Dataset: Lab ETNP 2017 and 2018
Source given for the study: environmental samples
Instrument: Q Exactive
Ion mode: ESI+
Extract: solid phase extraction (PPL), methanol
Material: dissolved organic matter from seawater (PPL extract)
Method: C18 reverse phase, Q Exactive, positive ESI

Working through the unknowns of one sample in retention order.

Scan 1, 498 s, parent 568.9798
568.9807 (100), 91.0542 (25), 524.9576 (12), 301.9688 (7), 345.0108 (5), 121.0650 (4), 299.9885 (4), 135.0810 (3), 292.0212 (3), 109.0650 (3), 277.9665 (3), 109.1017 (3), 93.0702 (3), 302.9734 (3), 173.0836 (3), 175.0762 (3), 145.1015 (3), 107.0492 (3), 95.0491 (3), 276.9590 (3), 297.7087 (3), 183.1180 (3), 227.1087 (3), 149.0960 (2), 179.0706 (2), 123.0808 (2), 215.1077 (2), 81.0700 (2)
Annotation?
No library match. No formula scored well. Fragments with one fitting formula: 145.1015 C11H13+, 135.0810 C9H11O+, 123.0808 C8H11O+, 121.0650 C8H9O+, 109.1017 C8H13+, 109.0650 C7H9O+, 107.0492 C7H7O+, 95.0491 C6H7O+, 93.0702 C7H9+, 91.0542 C7H7+, 81.0700 C6H9+. Commonly read as 91.0542 (benzyl or tropylium), though other structures fit.

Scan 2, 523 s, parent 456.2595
407.1642 (100), 389.2010 (91), 361.1631 (73, C20H25O6+), 389.1508 (65), 347.1488 (61), 329.1377 (61), 357.1684 (59, C21H25O5+), 407.2081 (57, C22H31O7+), 379.1746 (56, C20H27O7+), 287.1281 (56), 361.2019 (55, C21H29O5+), 421.1845 (53), 343.1909 (51, C21H27O4+), 255.1377 (50), 133.1010 (49, C10H13+), 329.1742 (49, C20H25O4+), 269.1177 (48), 343.1540 (46, C20H23O5+), 301.1432 (45), 187.1118 (44, C13H15O+), 319.1542 (42), 241.1224 (42, C16H17O2+), 375.1423 (42), 145.1011 (42, C11H13+), 315.1592 (41), 173.0957 (41, C12H13O+), 181.0859 (40, C10H13O3+), 119.0858 (39, C9H11+)
Which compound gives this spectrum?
Likely formula C23H34O8 ([M+NH4]+, ion C23H38NO8+). Confidence 0.95.

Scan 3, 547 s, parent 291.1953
273.1847 (100, C18H25O2+), 228.1312 (80), 291.1953 (51, C18H27O3+ precursor), 192.1101 (43), 182.1258 (32), 242.1471 (31), 231.1742 (28, C16H23O+), 164.1153 (25), 231.1386 (20, C15H19O2+), 210.1208 (19), 171.1169 (16, C13H15+), 175.1120 (16, C12H15O+), 157.1012 (14, C12H13+), 154.1309 (14), 111.0442 (14, C6H7O2+), 203.1433 (13, C14H19O+), 199.1114 (13), 181.1224 (13, C11H17O2+), 227.1260 (13), 255.1740 (13, C18H23O+), 133.1011 (12, C10H13+), 112.0475 (12), 259.1319 (12), 145.1014 (12, C11H13+), 229.1591 (12, C16H21O+), 213.1634 (11, C16H21+), 185.1326 (11, C14H17+), 245.1539 (11, C16H21O2+)
What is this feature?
Likely formula C18H26O3 ([M+H]+, ion C18H27O3+). Confidence 0.87.

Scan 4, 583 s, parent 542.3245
184.0735 (100, C5H15NO4P+), 139.0754 (48, C8H11O2+), 121.0649 (39, C8H9O+), 457.3300 (26), 81.0702 (26, C6H9+), 123.1169 (25, C9H15+), 475.3404 (24), 133.1011 (23, C10H13+), 93.0700 (23, C7H9+), 439.3229 (22, C25H46NO3P+•), 121.1012 (18, C9H13+), 109.0648 (17, C7H9O+), 95.0856 (16, C7H11+), 119.0857 (15, C9H11+), 95.0491 (14, C6H7O+), 145.1011 (14, C11H13+), 147.1167 (14, C11H15+), 97.0649 (14, C6H9O+), 109.1014 (14, C8H13+), 107.0855 (13, C8H11+), 135.0806 (13, C9H11O+), 165.0912 (12, C10H13O2+), 79.0544 (12, C6H7+), 149.0962 (11, C10H13O+), 123.0805 (11, C8H11O+), 171.1168 (11, C13H15+), 159.1166 (11, C12H15+), 181.0862 (11, C10H13O3+)
What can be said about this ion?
Likely formula C28H48NO7P ([M+H]+, ion C28H49NO7P+). A better scan would help confirm this. Confidence 0.90.

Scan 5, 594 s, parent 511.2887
511.2928 (100, C27H43O9+ precursor), 119.0855 (17, C9H11+), 135.0804 (17, C9H11O+), 104.1070 (15), 95.0856 (15, C7H11+), 123.0806 (14, C8H11O+), 107.0856 (14, C8H11+), 161.0961 (13, C11H13O+), 133.1015 (12, C10H13+), 149.0964 (12, C10H13O+), 105.0699 (12, C8H9+), 109.0647 (12, C7H9O+), 121.1012 (11, C9H13+), 93.0700 (11, C7H9+), 85.0651 (11, C5H9O+), 163.1118 (7, C11H15O+), 157.1010 (7, C12H13+), 159.1170 (7, C12H15+), 95.0492 (7, C6H7O+), 145.1011 (7, C11H13+), 201.1280 (6, C14H17O+), 185.0960 (6, C13H13O+), 171.1167 (6, C13H15+), 173.0957 (6, C12H13O+), 187.1120 (6, C13H15O+), 183.1175 (6, C14H15+), 125.0596 (6, C7H9O2+), 149.0600 (6, C9H9O2+)
Annotation?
Tentative composition C27H43O9+. This ion alone may not settle the call. Confidence 0.63.

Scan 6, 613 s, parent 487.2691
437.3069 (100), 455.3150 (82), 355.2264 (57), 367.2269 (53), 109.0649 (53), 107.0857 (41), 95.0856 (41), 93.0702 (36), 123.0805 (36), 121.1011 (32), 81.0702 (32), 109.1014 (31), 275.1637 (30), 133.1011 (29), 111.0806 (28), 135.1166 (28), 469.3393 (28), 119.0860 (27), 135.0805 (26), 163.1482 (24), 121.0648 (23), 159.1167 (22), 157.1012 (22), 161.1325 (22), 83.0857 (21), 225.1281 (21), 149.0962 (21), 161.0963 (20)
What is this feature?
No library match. No formula scored well. Losses from the precursor: C5H8O4 to 355.2264. Fragments with one fitting formula: 163.1482 C12H19+, 161.1325 C12H17+, 159.1167 C12H15+, 157.1012 C12H13+, 149.0962 C10H13O+, 135.1166 C10H15+, 135.0805 C9H11O+, 133.1011 C10H13+, 123.0805 C8H11O+, 121.1011 C9H13+, 121.0648 C8H9O+, 119.0860 C9H11+, 111.0806 C7H11O+, 109.1014 C8H13+, 109.0649 C7H9O+, 107.0857 C8H11+, 95.0856 C7H11+, 93.0702 C7H9+, 83.0857 C6H11+, 81.0702 C6H9+.

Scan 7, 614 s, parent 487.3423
107.0855 (100, C8H11+), 437.3094 (97), 109.0649 (96, C7H9O+), 95.0856 (95, C7H11+), 123.0808 (91, C8H11O+), 121.1012 (77, C9H13+), 109.1014 (77, C8H13+), 145.1012 (74, C11H13+), 81.0701 (67, C6H9+), 105.0700 (67, C8H9+), 159.1170 (65, C12H15+), 133.1012 (62, C10H13+), 171.1172 (60, C13H15+), 161.0961 (59, C11H13O+), 149.0963 (58, C10H13O+), 199.1118 (56, C14H15O+), 135.1170 (55, C10H15+), 225.1273 (54, C16H17O+), 119.0857 (52, C9H11+), 93.0700 (51, C7H9+), 173.0967 (50, C12H13O+), 97.0647 (50, C6H9O+), 157.1012 (48, C12H13+), 455.3153 (48, C29H43O4+), 85.0650 (47, C5H9O+), 121.0645 (47, C8H9O+), 159.0809 (46, C11H11O+), 195.1170 (46, C15H15+)
Identity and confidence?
Likely formula C30H46O5 ([M+H]+, ion C30H47O5+). Confidence 0.71.

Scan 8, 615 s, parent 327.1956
327.1952 (100, C21H27O3+ precursor), 233.0363 (59), 253.1588 (45, C18H21O+), 243.1377 (42, C16H19O2+), 295.1690 (40, C20H23O2+), 169.1005 (39, C13H13+), 153.0696 (34, C12H9+), 95.0854 (26, C7H11+), 295.1330 (26), 251.0461 (25), 267.1737 (25, C19H23O+), 267.1410 (24), 81.0697 (21, C6H9+), 152.0621 (20, C12H8+•), 211.1122 (20, C15H15O+), 157.1012 (19, C12H13+), 171.1167 (18, C13H15+), 183.1169 (18, C14H15+), 239.1429 (16, C17H19O+), 119.0853 (15, C9H11+), 225.1275 (15, C16H17O+), 109.1011 (15, C8H13+), 296.2952 (15), 197.0961 (15, C14H13O+), 211.1479 (15, C16H19+), 83.0493 (14, C5H7O+), 133.1012 (14, C10H13+), 121.1010 (14, C9H13+)
Identity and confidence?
Composition C21H27O3+; not identified further. Confidence 1.00.

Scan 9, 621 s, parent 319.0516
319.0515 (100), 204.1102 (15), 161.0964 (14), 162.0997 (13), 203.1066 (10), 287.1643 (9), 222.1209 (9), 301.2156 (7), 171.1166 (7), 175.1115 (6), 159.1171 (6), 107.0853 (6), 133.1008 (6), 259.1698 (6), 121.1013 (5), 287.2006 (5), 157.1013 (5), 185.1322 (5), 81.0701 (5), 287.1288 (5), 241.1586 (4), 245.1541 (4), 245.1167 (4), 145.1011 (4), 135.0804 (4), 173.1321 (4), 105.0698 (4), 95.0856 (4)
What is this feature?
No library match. No formula scored well. Fragments with one fitting formula: 107.0853 C8H11+, 105.0698 C8H9+, 95.0856 C7H11+, 81.0701 C6H9+.

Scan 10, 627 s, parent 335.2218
335.2216 (100, C20H31O4+ precursor), 303.1933 (54), 81.0700 (46, C6H9+), 95.0857 (29, C7H11+), 317.2105 (27, C20H29O3+), 109.0648 (27, C7H9O+), 285.1859 (27, C19H25O2+), 133.1017 (27, C10H13+), 121.1012 (27, C9H13+), 275.2003 (26, C18H27O2+), 93.0699 (25, C7H9+), 119.0856 (24, C9H11+), 109.1012 (24, C8H13+), 107.0857 (23, C8H11+), 105.0699 (23, C8H9+), 145.1011 (23, C11H13+), 229.0862 (23), 149.0963 (21, C10H13O+), 157.1014 (21, C12H13+), 159.1170 (20, C12H15+), 211.1479 (20), 91.0542 (20, C7H7+), 147.1172 (19, C11H15+), 173.0964 (19, C12H13O+), 123.0806 (19, C8H11O+), 271.1690 (18, C18H23O2+), 243.1378 (17), 187.1116 (17, C13H15O+)
What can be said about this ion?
Likely formula C20H30O4 ([M+H]+, ion C20H31O4+). Confidence 0.71.

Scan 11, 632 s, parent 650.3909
143.0704 (100, C7H11O3+), 155.0705 (57, C8H11O3+), 225.1114 (35, C12H17O4+), 221.1169 (22, C13H17O3+), 147.0807 (19, C10H11O+), 161.0963 (17, C11H13O+), 111.0441 (14, C6H7O2+), 184.0733 (11, C9H12O4+•), 165.0905 (11, C10H13O2+), 95.0493 (11, C6H7O+), 83.0495 (10, C5H7O+), 93.0701 (10, C7H9+), 101.0598 (9, C5H9O2+), 133.1011 (9, C10H13+), 239.1277 (6, C13H19O4+), 265.1436 (6, C15H21O4+), 115.0753 (5, C6H11O2+), 121.1015 (5, C9H13+), 159.1173 (5, C12H15+), 229.1066 (4, C11H17O5+), 109.1013 (4, C8H13+), 147.1166 (4, C11H15+), 175.1118 (4, C12H15O+), 107.0855 (4, C8H11+)
Annotation?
Tentative composition C35H56NO10+. Confidence 0.53.

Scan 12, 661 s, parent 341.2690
291.2316 (100, C19H31O2+), 327.2527 (74, C19H35O4+), 121.1011 (48, C9H13+), 81.0701 (40, C6H9+), 95.0855 (39, C7H11+), 135.1169 (29, C10H15+), 93.0700 (27, C7H9+), 83.0857 (25, C6H11+), 107.0854 (24, C8H11+), 97.1013 (22, C7H13+), 109.1013 (20, C8H13+), 263.2365 (16, C18H31O+), 123.1169 (16, C9H15+), 147.1169 (16, C11H15+), 79.0545 (15, C6H7+), 119.0857 (14, C9H11+), 105.0698 (14, C8H9+), 309.1848 (13), 149.1324 (13, C11H17+), 133.1011 (12, C10H13+), 161.1328 (12, C12H17+), 273.2214 (12, C19H29O+), 111.1168 (12, C8H15+), 245.2259 (12, C18H29+), 309.2417 (8, C19H33O3+), 85.0761 (7), 91.0546 (7, C7H7+), 175.1483 (5, C13H19+)
Annotation?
Likely formula C20H36O4 ([M+H]+, ion C20H37O4+). Confidence 0.72.
